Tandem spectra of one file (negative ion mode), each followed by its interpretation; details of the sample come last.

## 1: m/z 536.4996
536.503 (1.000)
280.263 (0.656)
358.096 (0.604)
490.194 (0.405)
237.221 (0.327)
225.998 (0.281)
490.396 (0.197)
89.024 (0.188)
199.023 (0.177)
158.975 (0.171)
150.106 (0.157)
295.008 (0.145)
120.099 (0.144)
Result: C34H66NO3-; most likely C34H67NO3 as [M-H]-. No structure assigned. The spectrum may be mixed. RT = 461 s Collision energy 35.

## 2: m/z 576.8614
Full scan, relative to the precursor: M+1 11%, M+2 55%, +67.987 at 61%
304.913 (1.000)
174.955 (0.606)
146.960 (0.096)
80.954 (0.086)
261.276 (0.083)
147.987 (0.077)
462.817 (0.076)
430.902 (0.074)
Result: Likely inorganic or metal-containing ion. RT = 477 s Collision energy 35.

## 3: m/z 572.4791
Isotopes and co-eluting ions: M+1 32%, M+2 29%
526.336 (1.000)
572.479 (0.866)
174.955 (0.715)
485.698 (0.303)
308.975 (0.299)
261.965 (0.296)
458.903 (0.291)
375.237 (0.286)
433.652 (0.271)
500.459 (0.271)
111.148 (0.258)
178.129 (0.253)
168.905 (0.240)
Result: The ion is C34H67ClNO3-. Another ion of the same compound would help confirm this. Much of the strong signal is not assigned to this ion. RT = 470 s Collision energy 35.

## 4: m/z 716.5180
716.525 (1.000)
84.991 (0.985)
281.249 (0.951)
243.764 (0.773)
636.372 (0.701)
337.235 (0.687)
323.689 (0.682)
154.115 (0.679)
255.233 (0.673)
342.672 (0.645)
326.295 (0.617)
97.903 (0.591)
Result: Tentative composition C39H75NO8P-. Much of the strong signal is not assigned to this ion. RT = 463 s Collision energy 35.

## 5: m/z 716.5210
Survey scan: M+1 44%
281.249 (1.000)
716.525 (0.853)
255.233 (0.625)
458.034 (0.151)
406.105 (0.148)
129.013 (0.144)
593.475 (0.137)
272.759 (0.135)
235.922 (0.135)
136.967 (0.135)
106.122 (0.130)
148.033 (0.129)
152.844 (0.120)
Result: Probably PE 34:1, C39H76NO8P, as [M-H]-. RT = 460 s Collision energy 35.
Peak assignments: 255.233 C16H31O2- | 281.249 C18H33O2- | 716.525 C39H75NO8P- (precursor)

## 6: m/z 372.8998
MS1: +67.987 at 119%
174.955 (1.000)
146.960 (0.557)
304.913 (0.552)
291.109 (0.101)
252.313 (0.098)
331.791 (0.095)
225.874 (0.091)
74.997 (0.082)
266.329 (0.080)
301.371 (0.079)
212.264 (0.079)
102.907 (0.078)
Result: Likely inorganic or metal-containing ion. RT = 477 s Collision energy 35.

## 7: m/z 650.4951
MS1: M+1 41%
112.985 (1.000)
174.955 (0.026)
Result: A weak lead: Cer 34:1;O2, C34H67NO3, [M+CF3COO]-. Another ion of the same compound would help confirm this. RT = 466 s Collision energy 35.
Peak assignments: 112.985 C2F3O2-

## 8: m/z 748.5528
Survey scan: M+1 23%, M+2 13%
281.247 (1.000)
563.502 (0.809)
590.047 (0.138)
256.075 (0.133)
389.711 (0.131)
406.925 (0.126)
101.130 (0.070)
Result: Formula candidates: C40H79NO9P- 0.22. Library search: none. RT = 474 s Collision energy 35.

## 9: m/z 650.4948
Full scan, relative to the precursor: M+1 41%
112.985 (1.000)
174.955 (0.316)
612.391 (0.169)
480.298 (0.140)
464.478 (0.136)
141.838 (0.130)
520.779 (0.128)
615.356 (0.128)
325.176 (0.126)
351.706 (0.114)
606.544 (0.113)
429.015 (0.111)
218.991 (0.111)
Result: Tentative composition C36H69NNaO7-. Another ion of the same compound would help confirm this. RT = 470 s Collision energy 35.

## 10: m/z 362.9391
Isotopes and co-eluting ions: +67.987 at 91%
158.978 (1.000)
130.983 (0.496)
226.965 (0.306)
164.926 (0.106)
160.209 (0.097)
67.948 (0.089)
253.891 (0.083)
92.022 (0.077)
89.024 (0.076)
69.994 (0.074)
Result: Likely inorganic or metal-containing ion. RT = 461 s Collision energy 35.

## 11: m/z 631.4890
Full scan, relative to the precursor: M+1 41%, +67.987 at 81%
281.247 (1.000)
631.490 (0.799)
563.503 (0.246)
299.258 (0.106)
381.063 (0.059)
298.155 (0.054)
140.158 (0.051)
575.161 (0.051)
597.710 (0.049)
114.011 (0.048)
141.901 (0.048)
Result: Tentatively 12-hydroxy stearic acid-C18:1, CCCCCCCCC=CCCCCCCCC(=O)OC(CCCCCC)CCCCCCCCCCC(=O)O or a related isomer (C36H68O4, [M-H+HCOONa]-). Another ion of the same compound would help confirm this. RT = 476 s Collision energy 35.
Peak assignments: 299.258 C18H35O3- | 631.490 C37H68NaO6- (precursor)

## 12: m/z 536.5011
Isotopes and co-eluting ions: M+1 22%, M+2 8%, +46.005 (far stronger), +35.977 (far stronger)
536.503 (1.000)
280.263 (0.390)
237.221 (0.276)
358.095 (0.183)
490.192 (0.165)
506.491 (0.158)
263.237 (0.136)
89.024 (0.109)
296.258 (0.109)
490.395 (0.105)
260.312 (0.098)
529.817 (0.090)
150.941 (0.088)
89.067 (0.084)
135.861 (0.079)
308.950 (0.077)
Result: Probably Cer 34:1;O2, C34H67NO3, as [M-H]-. Another ion of the same compound would help confirm this. RT = 467 s Collision energy 35.
Peak assignments: 89.024 C3H5O3- | 237.221 C16H29O- | 263.237 C18H31O- | 280.263 C18H34NO- | 296.258 C18H34NO2- | 506.491 C33H64NO2- loss of CH2O | 536.503 C34H66NO3- (precursor)

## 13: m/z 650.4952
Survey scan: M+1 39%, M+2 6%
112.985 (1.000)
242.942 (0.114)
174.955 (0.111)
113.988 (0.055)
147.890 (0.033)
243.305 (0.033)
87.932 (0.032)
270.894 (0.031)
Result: A weak lead: Cer 34:1;O2, C34H67NO3, [M+CF3COO]-. Another ion of the same compound would help confirm this. RT = 467 s Collision energy 35.
Peak assignments: 112.985 C2F3O2-

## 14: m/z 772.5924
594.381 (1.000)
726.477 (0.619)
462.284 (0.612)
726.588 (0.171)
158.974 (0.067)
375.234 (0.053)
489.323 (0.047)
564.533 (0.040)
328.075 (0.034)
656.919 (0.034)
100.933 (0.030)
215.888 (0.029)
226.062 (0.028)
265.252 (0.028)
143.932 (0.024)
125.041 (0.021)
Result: The ion is C43H82NO10-. Much of the strong signal is not assigned to this ion. The spectrum may be mixed. RT = 463 s Collision energy 35.

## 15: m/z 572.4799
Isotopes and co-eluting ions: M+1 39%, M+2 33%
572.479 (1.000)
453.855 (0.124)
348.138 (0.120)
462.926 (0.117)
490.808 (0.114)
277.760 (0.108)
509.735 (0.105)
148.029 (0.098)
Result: The ion is C34H67ClNO3-. Another ion of the same compound would help confirm this. RT = 465 s Collision energy 35.

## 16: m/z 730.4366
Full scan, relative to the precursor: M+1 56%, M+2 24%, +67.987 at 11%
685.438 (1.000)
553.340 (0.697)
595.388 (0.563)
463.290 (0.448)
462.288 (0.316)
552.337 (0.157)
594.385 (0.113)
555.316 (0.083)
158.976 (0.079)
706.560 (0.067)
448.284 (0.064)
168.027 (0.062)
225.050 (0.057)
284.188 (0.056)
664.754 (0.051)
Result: Formula candidates: C37H64NO13- 0.22. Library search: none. RT = 468 s Collision energy 35.

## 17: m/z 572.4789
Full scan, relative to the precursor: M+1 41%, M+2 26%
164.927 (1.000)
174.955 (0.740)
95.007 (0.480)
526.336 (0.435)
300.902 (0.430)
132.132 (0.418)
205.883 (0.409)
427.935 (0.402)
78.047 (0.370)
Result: Tentative composition C34H67ClNO3-. Another ion of the same compound would help confirm this. Much of the strong signal is not assigned to this ion. RT = 477 s Collision energy 35.

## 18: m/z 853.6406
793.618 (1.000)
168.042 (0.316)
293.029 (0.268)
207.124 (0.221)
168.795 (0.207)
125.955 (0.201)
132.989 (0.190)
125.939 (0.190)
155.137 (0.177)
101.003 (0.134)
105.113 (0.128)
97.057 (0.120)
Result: A weak lead: PE-Cer 44:4;O2, C46H87N2O6P, [M+CH3COO]-. This scan alone may not settle the call. RT = 465 s Collision energy 35.
Peak assignments: 132.989 C2HN2O5- | 168.042 C4H11NO4P- | 793.618 C46H86N2O6P- loss of C2H4O2

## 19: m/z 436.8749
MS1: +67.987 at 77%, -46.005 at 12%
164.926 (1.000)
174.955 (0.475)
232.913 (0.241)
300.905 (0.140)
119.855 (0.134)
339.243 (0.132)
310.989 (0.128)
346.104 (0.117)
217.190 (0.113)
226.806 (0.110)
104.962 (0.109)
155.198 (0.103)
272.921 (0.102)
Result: Likely inorganic or metal-containing ion. RT = 478 s Collision energy 35.

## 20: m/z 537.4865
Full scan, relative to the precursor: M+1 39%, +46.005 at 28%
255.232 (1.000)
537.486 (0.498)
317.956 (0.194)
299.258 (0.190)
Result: C34H65O4-; most likely C34H66O4 as [M-H]-. No structure assigned. Class: Fatty Acyls. RT = 476 s Collision energy 35.
Candidates for C34H66O4 [M-H]-, with the chance of each: 2-hexadecanoyloxyoctadecanoic acid, CCCCCCCCCCCCCCCCC(OC(=O)CCCCCCCCCCCCCCC)C(=O)O 26% | 18-hexadecanoyloxyoctadecanoic acid, CCCCCCCCCCCCCCCC(=O)OCCCCCCCCCCCCCCCCCC(=O)O 8% | Hexadecanoyl-8-hydroxyoctadecanoate ester, CCCCCCCCCCCCCCCC(=O)OC(CCCCCCCCCC)CCCCCCC(=O)O 6% | Hexadecanoyl-11-hydroxyoctadecanoate ester, CCCCCCCCCCCCCCCC(=O)OC(CCCCCCC)CCCCCCCCCC(=O)O 6% | 3-hexadecanoyloxyoctadecanoic acid, CCCCCCCCCCCCCCCC(=O)OC(CCCCCCCCCCCCCCC)CC(=O)O 5% | not listed 49%
Peak assignments: 255.232 C16H31O2- | 299.258 C18H35O3- | 537.486 C34H65O4- (precursor)

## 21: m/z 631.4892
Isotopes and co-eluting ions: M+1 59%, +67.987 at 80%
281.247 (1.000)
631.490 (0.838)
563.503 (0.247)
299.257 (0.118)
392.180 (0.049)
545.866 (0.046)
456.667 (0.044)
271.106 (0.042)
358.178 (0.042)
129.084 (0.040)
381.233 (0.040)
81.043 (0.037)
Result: Tentatively 12-hydroxy stearic acid-C18:1, CCCCCCCCC=CCCCCCCCC(=O)OC(CCCCCC)CCCCCCCCCCC(=O)O or a related isomer (C36H68O4, [M-H+HCOONa]-). Another ion of the same compound would help confirm this. RT = 469 s Collision energy 35.
Peak assignments: 299.257 C18H35O3- | 631.490 C37H68NaO6- (precursor)

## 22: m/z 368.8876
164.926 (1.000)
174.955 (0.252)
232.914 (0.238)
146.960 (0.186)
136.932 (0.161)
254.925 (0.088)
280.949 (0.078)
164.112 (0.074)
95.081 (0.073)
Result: Likely inorganic or metal-containing ion. The spectrum may be mixed. RT = 478 s Collision energy 35.

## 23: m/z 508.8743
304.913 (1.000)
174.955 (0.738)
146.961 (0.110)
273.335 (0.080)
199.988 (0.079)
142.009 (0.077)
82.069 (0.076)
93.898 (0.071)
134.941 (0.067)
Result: Likely inorganic or metal-containing ion. The spectrum may be mixed. RT = 477 s Collision energy 35.

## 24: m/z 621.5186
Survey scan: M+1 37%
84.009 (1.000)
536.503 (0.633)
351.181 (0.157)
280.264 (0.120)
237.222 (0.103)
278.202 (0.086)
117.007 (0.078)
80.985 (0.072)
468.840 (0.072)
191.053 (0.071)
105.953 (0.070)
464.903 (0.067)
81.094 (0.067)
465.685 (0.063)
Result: Formula candidates: C37H69N2O5- 0.27. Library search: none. RT = 461 s Collision energy 35.

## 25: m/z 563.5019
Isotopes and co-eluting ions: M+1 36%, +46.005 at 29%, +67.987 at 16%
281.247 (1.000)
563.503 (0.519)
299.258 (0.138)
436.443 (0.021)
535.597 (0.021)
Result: Tentative composition C36H67O4-. RT = 477 s Collision energy 35.
Peak assignments: 281.247 C18H33O2- | 299.258 C18H35O3- | 563.503 C36H67O4- (precursor)

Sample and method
Organism or sample type: Homo sapiens
MS platform: Obitrap ID-X Tribrid
Run details: decomposition stage: Skeletonised; clinical group: deceased body donor; material: tibial bone; method: HILIC, negative ESI, metabolomics; time: 790 days post-mortem
Title: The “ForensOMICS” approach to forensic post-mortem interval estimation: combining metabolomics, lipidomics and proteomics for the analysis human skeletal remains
